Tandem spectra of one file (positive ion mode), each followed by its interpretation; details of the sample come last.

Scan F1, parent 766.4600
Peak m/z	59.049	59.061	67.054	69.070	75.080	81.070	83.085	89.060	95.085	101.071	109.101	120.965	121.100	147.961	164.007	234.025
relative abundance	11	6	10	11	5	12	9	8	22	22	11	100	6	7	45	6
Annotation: Low-mass fragments fit 121.100 C9H13+, 109.101 C8H13+, 101.071 C4H9N2O+, 95.085 C7H11+, 89.060 C4H9O2+, 83.085 C6H11+, 81.070 C6H9+, 69.070 C5H9+, 67.054 C5H7+, 59.061 C2H7N2+, 59.049 C3H7O+. tR 20.4 min.

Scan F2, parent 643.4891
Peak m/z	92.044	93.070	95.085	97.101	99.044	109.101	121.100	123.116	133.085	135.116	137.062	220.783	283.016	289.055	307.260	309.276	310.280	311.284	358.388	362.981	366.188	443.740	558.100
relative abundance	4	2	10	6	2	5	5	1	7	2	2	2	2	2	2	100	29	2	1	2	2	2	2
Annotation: Low-mass fragments fit 121.100 C9H13+, 97.101 C7H13+, 95.085 C7H11+. tR 19.9 min.

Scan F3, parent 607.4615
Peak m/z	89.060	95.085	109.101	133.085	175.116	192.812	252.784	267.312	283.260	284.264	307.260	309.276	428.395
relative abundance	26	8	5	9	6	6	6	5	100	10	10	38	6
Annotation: Low-mass fragments fit 109.101 C8H13+, 95.085 C7H11+, 89.060 C4H9O2+. Possible markers: 89.060 (polyethylene glycol unit). tR 20.4 min.

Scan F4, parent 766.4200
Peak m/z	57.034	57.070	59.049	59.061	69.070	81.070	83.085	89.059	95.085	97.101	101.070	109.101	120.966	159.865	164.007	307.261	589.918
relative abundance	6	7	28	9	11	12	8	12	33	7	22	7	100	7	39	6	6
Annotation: Low-mass fragments fit 109.101 C8H13+, 101.070 C4H9N2O+, 97.101 C7H13+, 95.085 C7H11+, 89.059 C4H9O2+, 83.085 C6H11+, 81.070 C6H9+, 69.070 C5H9+, 59.061 C2H7N2+, 59.049 C3H7O+, 57.034 C3H5O+. tR 20.3 min.

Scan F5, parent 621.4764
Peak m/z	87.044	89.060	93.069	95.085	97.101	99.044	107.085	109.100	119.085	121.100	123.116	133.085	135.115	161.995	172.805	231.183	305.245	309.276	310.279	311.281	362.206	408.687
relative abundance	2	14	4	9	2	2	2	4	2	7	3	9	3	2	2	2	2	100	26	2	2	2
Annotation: Low-mass fragments fit 121.100 C9H13+, 95.085 C7H11+, 89.060 C4H9O2+. tR 19.9 min.

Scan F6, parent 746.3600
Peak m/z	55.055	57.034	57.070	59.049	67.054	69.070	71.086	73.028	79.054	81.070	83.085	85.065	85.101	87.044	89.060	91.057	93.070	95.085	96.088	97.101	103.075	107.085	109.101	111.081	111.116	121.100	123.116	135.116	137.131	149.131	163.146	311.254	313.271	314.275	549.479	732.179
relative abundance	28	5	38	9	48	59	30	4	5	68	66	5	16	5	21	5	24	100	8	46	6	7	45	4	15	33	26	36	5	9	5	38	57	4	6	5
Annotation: Low-mass fragments fit 135.116 C10H15+, 123.116 C9H15+, 121.100 C9H13+, 111.116 C8H15+, 109.101 C8H13+, 107.085 C8H11+, 103.075 C5H11O2+, 97.101 C7H13+, 95.085 C7H11+, 93.070 C7H9+, 89.060 C4H9O2+, 85.101 C6H13+, 83.085 C6H11+, 81.070 C6H9+, 79.054 C6H7+, 71.086 C5H11+, 69.070 C5H9+, 67.054 C5H7+, 59.049 C3H7O+, 57.070 C4H9+. Possible markers: 89.060 (polyethylene glycol unit). Formula candidates: C41H52N3O10+ 0.11. tR 20.2 min.

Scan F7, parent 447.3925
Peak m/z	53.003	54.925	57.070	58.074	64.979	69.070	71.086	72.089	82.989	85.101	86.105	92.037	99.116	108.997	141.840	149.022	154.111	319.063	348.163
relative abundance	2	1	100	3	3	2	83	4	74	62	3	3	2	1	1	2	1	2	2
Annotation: Ion C26H56O3P+, likely [M+H]+ of C26H55O3P; structure open. tR 20.2 min.
Fragment ions: 57.070: C4H9+ | 71.086: C5H11+ | 82.989: H4O3P+ | 85.101: C6H13+
Chance of each structure for C26H55O3P [M+H]+: ditridecyl hydrogen phosphite, CCCCCCCCCCCCCOP(O)OCCCCCCCCCCCCC 30% | bis(11-methyldodecyl) hydrogen phosphite, CC(C)CCCCCCCCCCOP(O)OCCCCCCCCCCC(C)C 7% | octyl bis(3,5,5-trimethylhexyl) phosphite, CCCCCCCCOP(OCCC(C)CC(C)(C)C)OCCC(C)CC(C)(C)C 4% | decyl dioctyl phosphite, CCCCCCCCCCOP(OCCCCCCCC)OCCCCCCCC 4% | CC(C)CCCCCCCOP(OCCCCCC(C)C)OCCCCCC(C)C (in silico) 3% | not listed 52%

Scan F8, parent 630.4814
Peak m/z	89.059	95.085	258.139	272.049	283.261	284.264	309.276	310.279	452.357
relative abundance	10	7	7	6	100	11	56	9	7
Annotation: Low-mass fragments fit 95.085 C7H11+, 89.059 C4H9O2+. tR 19.9 min.

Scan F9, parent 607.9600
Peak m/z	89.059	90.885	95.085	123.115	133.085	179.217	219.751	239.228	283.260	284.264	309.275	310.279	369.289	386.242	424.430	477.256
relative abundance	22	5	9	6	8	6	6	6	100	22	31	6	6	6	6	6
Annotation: Low-mass fragments fit 133.085 C6H13O3+, 95.085 C7H11+, 89.059 C4H9O2+. Possible markers: 89.059 (polyethylene glycol unit). tR 20.3 min.

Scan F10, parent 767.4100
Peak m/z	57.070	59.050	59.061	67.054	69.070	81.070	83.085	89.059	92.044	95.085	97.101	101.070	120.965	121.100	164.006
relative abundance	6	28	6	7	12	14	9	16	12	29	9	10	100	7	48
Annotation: Low-mass fragments fit 101.070 C4H9N2O+, 97.101 C7H13+, 95.085 C7H11+, 89.059 C4H9O2+, 83.085 C6H11+, 81.070 C6H9+, 69.070 C5H9+, 67.054 C5H7+, 59.061 C2H7N2+, 57.070 C4H9+. Possible markers: 89.059 (polyethylene glycol unit). tR 20.5 min.

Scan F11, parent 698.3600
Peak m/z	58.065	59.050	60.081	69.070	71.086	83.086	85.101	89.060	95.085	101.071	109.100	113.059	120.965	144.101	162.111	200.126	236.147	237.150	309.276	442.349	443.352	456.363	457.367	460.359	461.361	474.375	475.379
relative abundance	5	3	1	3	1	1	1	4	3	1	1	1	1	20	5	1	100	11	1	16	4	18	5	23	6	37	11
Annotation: Formula candidates: C32H57N3NaO10S+ 0.14. tR 19.8 min.

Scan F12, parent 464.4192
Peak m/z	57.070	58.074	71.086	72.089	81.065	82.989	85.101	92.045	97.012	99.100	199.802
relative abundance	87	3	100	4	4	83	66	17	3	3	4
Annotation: Best ion formula, uncertain: C26H59NO3P+. Another ion of the same compound would help confirm this. tR 20.5 min.
Fragment ions: 57.070: C4H9+ | 71.086: C5H11+ | 82.989: H4O3P+ | 85.101: C6H13+

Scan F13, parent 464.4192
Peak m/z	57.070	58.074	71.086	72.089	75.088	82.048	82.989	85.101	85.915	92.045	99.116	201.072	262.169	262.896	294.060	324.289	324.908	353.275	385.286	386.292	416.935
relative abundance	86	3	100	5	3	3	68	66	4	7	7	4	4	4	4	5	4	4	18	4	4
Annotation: Best ion formula, uncertain: C26H59NO3P+. Another ion of the same compound would help confirm this. tR 20.0 min.
Fragment ions: 57.070: C4H9+ | 71.086: C5H11+ | 82.989: H4O3P+ | 85.101: C6H13+ | 99.116: C7H15+

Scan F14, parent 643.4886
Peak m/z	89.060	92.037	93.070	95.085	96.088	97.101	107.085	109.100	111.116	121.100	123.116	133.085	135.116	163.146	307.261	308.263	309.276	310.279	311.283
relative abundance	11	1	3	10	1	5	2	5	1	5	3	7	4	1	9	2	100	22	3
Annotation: Low-mass fragments fit 95.085 C7H11+, 89.060 C4H9O2+. tR 20.4 min.

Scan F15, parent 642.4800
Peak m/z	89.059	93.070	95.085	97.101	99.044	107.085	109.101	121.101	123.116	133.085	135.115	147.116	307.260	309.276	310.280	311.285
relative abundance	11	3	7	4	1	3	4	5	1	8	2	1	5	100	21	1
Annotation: Low-mass fragments fit 121.101 C9H13+, 95.085 C7H11+, 89.059 C4H9O2+. Formula candidates: C38H64N3O5+ 0.25; C34H70NNaO6P+ 0.12. tR 20.2 min.

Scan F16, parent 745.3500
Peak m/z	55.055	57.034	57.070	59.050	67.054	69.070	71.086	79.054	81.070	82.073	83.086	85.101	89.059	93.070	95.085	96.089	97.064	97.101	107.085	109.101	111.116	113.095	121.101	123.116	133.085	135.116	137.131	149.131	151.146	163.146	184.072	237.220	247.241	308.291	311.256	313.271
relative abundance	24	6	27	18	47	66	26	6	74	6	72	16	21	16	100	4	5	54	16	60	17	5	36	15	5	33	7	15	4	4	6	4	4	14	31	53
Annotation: Low-mass fragments fit 135.116 C10H15+, 123.116 C9H15+, 121.101 C9H13+, 111.116 C8H15+, 109.101 C8H13+, 107.085 C8H11+, 97.101 C7H13+, 97.064 C6H9O+, 95.085 C7H11+, 93.070 C7H9+, 89.059 C4H9O2+, 85.101 C6H13+, 83.086 C6H11+, 81.070 C6H9+, 79.054 C6H7+, 71.086 C5H11+, 69.070 C5H9+, 67.054 C5H7+, 57.034 C3H5O+. Possible markers: 89.059 (polyethylene glycol unit). tR 20.2 min.

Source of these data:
Organism or sample type: Theonella swinhoei
Acquired on: Q Exactive
Sample metadata: material: whole sponge extract; strain: yellow chemotype
Dataset: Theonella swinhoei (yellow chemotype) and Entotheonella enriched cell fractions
